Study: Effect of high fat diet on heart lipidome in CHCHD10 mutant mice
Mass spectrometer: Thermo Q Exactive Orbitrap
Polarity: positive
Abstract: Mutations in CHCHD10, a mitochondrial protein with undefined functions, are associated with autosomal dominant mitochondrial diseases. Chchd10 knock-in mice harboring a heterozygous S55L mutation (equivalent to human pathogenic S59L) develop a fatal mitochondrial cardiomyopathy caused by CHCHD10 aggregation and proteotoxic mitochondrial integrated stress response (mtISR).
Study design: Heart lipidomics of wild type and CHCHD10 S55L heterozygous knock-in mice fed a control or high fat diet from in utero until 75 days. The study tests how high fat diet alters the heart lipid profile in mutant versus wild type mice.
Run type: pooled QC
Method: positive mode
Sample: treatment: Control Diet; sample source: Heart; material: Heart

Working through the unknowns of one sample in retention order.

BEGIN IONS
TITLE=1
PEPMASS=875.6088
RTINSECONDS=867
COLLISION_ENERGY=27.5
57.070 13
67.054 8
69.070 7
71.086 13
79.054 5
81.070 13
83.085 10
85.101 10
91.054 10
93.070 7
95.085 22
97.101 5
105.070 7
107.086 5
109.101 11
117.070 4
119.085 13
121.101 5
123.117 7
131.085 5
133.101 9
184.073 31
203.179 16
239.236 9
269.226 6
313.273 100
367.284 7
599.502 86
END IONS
By mass alone: 133.101 C10H13+, 131.085 C10H11+, 123.117 C9H15+, 121.101 C9H13+, 119.085 C9H11+, 109.101 C8H13+, 107.086 C8H11+, 105.070 C8H9+, 97.101 C7H13+, 95.085 C7H11+, 93.070 C7H9+, 91.054 C7H7+, 85.101 C6H13+, 83.085 C6H11+, 81.070 C6H9+, 71.086 C5H11+, 69.070 C5H9+, 67.054 C5H7+, 57.070 C4H9+.

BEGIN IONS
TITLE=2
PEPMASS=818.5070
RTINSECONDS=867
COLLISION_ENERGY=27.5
59.049 2
60.992 2
86.096 42 C5H12N+
119.884 2
127.075 3
127.982 2
162.955 58 C2H5KO4P+
184.073 100
195.002 45
197.795 3
204.029 3
253.757 3
291.252 3
449.326 3
586.246 3
646.490 5
707.055 3
759.440 4
END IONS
Probably PC 36:5, C44H78NO8P, as [M+K]+. Another ion of the same compound would help confirm this.

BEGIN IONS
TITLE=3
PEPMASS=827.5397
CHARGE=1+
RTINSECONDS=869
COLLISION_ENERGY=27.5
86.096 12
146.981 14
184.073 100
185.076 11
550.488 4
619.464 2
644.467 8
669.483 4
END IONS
Tentative composition C46H78NNaO8P+. What was isolated is the M+1 isotope of that ion.

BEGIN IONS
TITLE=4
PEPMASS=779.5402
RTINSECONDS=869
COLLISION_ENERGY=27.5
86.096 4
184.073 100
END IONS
Probably PC 36:6, C44H76NO8P, as [M+H]+. What was isolated is the M+1 isotope of that ion.

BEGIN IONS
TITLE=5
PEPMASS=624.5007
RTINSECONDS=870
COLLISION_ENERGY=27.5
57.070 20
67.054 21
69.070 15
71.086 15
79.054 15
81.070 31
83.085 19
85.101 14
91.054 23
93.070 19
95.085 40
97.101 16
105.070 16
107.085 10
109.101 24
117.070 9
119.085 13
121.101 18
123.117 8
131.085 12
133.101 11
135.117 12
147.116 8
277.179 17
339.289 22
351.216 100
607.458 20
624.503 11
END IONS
By mass alone: 147.116 C11H15+, 135.117 C10H15+, 133.101 C10H13+, 131.085 C10H11+, 123.117 C9H15+, 121.101 C9H13+, 119.085 C9H11+, 117.070 C9H9+, 109.101 C8H13+, 107.085 C8H11+, 105.070 C8H9+, 97.101 C7H13+, 95.085 C7H11+, 93.070 C7H9+, 91.054 C7H7+, 85.101 C6H13+, 83.085 C6H11+, 81.070 C6H9+, 79.054 C6H7+, 71.086 C5H11+, 69.070 C5H9+, 67.054 C5H7+, 57.070 C4H9+. Possible markers: 91.054 (benzyl or tropylium).

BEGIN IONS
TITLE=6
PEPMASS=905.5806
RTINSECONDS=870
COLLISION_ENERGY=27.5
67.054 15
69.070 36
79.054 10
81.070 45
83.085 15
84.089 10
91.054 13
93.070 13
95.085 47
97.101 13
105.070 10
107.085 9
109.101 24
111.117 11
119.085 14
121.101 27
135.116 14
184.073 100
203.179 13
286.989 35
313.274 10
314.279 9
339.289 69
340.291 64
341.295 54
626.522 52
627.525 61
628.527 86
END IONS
By mass alone: 135.116 C10H15+, 121.101 C9H13+, 119.085 C9H11+, 111.117 C8H15+, 109.101 C8H13+, 107.085 C8H11+, 105.070 C8H9+, 97.101 C7H13+, 95.085 C7H11+, 93.070 C7H9+, 91.054 C7H7+, 83.085 C6H11+, 81.070 C6H9+, 79.054 C6H7+, 69.070 C5H9+, 67.054 C5H7+.

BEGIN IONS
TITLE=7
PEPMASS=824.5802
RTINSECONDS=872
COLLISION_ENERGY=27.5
86.096 4 C5H12N+
184.073 100
END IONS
Probably PC 38:5;O, C46H82NO9P, as [M+H]+.

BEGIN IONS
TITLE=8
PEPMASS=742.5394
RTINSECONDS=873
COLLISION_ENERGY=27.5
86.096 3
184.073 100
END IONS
Tentative composition C41H77NO8P+. Class: Glycerophospholipids. This scan alone may not settle the call.

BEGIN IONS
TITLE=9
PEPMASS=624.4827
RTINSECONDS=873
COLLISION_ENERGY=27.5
55.055 7 C4H7+
57.070 12 C4H9+
67.054 21 C5H7+
69.070 19 C5H9+
71.086 12 C5H11+
79.054 15 C6H7+
81.070 29 C6H9+
83.085 20 C6H11+
85.101 8 C6H13+
91.054 18 C7H7+
93.070 19 C7H9+
95.085 34 C7H11+
97.101 15 C7H13+
105.070 16 C8H9+
107.085 12 C8H11+
109.101 17 C8H13+
117.070 7 C9H9+
119.085 15 C9H11+
121.101 20 C9H13+
123.117 8 C9H15+
131.085 12 C10H11+
133.101 12 C10H13+
135.117 11 C10H15+
203.179 7 C15H23+
277.179 12 C17H25O3+
339.289 28 C21H39O3+
351.216 100 C20H31O5+
607.457 15 C36H63O7+ (loss of NH3)
END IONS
Tentative composition C36H66NO7+.

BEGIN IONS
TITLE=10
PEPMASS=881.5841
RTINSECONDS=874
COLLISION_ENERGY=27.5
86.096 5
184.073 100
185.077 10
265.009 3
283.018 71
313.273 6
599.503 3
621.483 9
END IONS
Tentative composition C52H83NO8P+. What was isolated is the M+1 isotope of that ion. The spectrum may be mixed.

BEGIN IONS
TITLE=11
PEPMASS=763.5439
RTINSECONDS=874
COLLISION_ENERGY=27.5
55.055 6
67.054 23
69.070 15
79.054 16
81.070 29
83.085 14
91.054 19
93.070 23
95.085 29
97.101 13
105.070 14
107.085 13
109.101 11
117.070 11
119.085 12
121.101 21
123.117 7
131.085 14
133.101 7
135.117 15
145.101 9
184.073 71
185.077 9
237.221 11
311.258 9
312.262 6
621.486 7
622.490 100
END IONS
By mass alone: 145.101 C11H13+, 135.117 C10H15+, 133.101 C10H13+, 131.085 C10H11+, 123.117 C9H15+, 121.101 C9H13+, 119.085 C9H11+, 117.070 C9H9+, 109.101 C8H13+, 107.085 C8H11+, 105.070 C8H9+, 97.101 C7H13+, 95.085 C7H11+, 93.070 C7H9+, 91.054 C7H7+, 83.085 C6H11+, 81.070 C6H9+, 79.054 C6H7+, 69.070 C5H9+, 67.054 C5H7+, 55.055 C4H7+. Possible markers: 91.054 (benzyl or tropylium). The spectrum may be mixed.

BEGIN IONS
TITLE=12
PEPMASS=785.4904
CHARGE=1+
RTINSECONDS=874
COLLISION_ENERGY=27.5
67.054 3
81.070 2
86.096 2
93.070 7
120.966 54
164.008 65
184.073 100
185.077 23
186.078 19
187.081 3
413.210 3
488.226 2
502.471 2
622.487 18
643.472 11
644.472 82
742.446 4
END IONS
Precursor loses C2H8NO4P to 644.472. By mass alone: 93.070 C7H9+.

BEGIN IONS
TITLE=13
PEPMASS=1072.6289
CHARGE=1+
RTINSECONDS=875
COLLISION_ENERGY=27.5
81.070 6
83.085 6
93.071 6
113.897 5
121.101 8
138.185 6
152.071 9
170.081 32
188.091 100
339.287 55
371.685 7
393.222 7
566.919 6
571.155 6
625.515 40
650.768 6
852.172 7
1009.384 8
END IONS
By mass alone: 170.081 C8H12NO3+, 152.071 C8H10NO2+, 121.101 C9H13+, 83.085 C6H11+, 81.070 C6H9+.

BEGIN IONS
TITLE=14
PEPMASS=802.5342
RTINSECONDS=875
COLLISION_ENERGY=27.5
71.073 3
86.096 29 C5H12N+
95.085 2
146.981 52 C2H5NaO4P+
184.073 100
185.076 3
311.257 6 C19H35O3+
597.489 5
619.469 58
743.466 5
END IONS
Tentative composition C44H78NNaO8P+. Class: Glycerophospholipids.

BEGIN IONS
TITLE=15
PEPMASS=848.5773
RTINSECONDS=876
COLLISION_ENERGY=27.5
86.096 4 C5H12N+
184.073 100
END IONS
Tentative composition C46H84NNaO9P+. Another ion of the same compound would help confirm this.

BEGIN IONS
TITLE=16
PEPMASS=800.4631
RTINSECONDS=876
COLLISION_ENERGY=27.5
86.096 3
179.982 12 C2H8KNO4P+
184.073 100
185.077 6
367.194 5
END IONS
A weak lead: PE 38:7, C43H72NO8P, [M+K]+. Another ion of the same compound would help confirm this.

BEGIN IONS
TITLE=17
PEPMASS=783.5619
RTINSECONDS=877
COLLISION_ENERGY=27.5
86.096 5 C5H12N+
120.966 3
164.008 5
184.073 100
185.077 27
186.077 16
187.081 2
643.469 8 C36H68O7P+
END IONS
Tentative composition C43H80N2O8P+. Another ion of the same compound would help confirm this.

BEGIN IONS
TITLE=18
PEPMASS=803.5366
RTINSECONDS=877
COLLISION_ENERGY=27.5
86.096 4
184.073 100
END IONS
Tentative composition C44H78NNaO8P+. What was isolated is the M+1 isotope of that ion.

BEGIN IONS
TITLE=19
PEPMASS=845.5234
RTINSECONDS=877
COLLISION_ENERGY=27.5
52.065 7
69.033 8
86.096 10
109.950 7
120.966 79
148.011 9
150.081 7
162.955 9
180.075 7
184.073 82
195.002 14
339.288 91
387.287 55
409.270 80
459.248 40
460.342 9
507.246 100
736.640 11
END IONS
By mass alone: 86.096 C5H12N+, 69.033 C4H5O+.
